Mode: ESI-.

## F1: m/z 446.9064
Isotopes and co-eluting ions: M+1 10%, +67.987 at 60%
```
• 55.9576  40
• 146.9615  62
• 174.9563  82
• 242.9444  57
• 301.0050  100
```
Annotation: Reads as inorganic or metal-containing ion. Estimated probability 0.65. Elutes at 266 s. CE 40.

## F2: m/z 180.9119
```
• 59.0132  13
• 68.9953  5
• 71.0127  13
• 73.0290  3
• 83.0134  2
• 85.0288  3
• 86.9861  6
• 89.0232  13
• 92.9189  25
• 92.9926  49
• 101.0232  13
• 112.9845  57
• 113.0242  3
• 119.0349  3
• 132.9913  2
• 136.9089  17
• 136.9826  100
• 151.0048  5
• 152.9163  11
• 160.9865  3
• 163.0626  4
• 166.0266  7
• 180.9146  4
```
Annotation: No confident formula. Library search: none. The spectrum may be mixed. Elutes at 266 s. CE 40.

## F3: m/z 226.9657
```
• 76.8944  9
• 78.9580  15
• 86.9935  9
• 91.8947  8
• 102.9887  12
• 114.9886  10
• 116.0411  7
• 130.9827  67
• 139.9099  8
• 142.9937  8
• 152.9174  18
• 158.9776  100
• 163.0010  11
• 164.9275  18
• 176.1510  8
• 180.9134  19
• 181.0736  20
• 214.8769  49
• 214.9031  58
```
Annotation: Reads as inorganic or metal-containing ion. Estimated probability 0.65. The spectrum may be mixed. Elutes at 266 s. CE 40.

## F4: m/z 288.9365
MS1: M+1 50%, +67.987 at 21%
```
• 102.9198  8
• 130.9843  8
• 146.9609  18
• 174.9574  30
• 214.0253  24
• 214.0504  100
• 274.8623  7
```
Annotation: Reads as inorganic or metal-containing ion. This scan alone may not settle the call. Estimated probability 0.78. Elutes at 266 s. CE 40.

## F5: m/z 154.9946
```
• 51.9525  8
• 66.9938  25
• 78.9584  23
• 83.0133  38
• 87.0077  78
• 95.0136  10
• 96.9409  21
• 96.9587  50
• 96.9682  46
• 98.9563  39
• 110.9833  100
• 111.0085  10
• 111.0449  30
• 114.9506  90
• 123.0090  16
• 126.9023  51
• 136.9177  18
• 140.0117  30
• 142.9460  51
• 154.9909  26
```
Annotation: No confident formula. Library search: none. The spectrum may be mixed. Elutes at 267 s. CE 40.

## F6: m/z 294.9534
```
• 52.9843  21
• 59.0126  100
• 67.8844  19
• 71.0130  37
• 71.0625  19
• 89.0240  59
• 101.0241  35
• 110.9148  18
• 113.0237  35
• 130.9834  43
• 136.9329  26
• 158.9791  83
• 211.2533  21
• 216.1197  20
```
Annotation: No confident formula. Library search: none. The spectrum may be mixed. Elutes at 267 s. CE 40.

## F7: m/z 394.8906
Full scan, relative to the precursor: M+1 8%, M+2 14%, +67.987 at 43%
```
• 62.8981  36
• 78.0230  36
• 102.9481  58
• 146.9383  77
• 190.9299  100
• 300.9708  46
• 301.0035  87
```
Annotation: Reads as inorganic or metal-containing ion. Estimated probability 0.80. Elutes at 268 s. CE 40.

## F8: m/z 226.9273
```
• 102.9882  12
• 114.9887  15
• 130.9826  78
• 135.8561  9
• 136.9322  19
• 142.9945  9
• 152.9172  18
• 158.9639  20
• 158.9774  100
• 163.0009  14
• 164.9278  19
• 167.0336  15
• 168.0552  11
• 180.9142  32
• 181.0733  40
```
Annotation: Reads as inorganic or metal-containing ion. Estimated probability 0.80. The spectrum may be mixed. Elutes at 268 s. CE 40.

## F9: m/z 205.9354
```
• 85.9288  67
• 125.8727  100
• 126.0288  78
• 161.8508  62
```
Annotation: Reads as inorganic or metal-containing ion. Estimated probability 0.80. Elutes at 268 s. CE 40.

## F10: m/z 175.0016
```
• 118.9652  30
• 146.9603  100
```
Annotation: Reads as inorganic or metal-containing ion. Estimated probability 0.80. The spectrum may be mixed. Elutes at 268 s. CE 40.

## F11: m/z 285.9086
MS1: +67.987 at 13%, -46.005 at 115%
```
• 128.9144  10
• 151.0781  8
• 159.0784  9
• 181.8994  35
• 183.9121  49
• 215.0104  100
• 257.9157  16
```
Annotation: Reads as inorganic or metal-containing ion. Estimated probability 0.80. Elutes at 268 s. CE 40.

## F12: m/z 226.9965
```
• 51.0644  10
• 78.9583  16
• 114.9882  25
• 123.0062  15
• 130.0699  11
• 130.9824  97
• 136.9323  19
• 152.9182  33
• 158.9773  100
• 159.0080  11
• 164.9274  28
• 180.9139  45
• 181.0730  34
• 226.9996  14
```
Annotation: Reads as inorganic or metal-containing ion. Estimated probability 0.80. The spectrum may be mixed. Elutes at 269 s. CE 40.

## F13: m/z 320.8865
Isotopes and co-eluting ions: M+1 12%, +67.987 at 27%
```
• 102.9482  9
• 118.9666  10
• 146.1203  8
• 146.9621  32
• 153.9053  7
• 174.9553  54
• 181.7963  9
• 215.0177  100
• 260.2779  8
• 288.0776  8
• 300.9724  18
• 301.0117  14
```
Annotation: Reads as inorganic or metal-containing ion. This scan alone may not settle the call. Estimated probability 0.78. Elutes at 269 s. CE 40.

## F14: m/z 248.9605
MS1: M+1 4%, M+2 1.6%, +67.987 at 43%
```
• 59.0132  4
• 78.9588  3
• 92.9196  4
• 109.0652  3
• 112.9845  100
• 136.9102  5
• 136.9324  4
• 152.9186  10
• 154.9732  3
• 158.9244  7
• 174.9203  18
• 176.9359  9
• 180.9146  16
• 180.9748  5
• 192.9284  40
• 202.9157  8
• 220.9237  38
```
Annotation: Reads as inorganic or metal-containing ion. Estimated probability 0.80. Elutes at 271 s. CE 40.

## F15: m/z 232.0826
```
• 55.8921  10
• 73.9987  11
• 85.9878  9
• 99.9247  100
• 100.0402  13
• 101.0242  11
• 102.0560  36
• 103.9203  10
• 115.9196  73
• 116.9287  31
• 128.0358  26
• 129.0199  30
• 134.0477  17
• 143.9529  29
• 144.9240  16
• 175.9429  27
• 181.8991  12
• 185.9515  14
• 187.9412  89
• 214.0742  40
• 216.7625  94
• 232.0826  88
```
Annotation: Reads as inorganic or metal-containing ion. Estimated probability 0.80. The spectrum may be mixed. Elutes at 271 s. CE 40.

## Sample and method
Source: Triticum aestivum
MS platform: Thermo Q Exactive HF-X Orbitrap
Method: negative polarity, C18
Extract: 80% methanol
Material: grain
Strain: Zhoumai 22
Sample metadata: cultivar: ZM22; chromatography: Reversed phase; Thermo Hypersil GOLD C18 (100 x 2.1mm, 1.9um)
Dataset: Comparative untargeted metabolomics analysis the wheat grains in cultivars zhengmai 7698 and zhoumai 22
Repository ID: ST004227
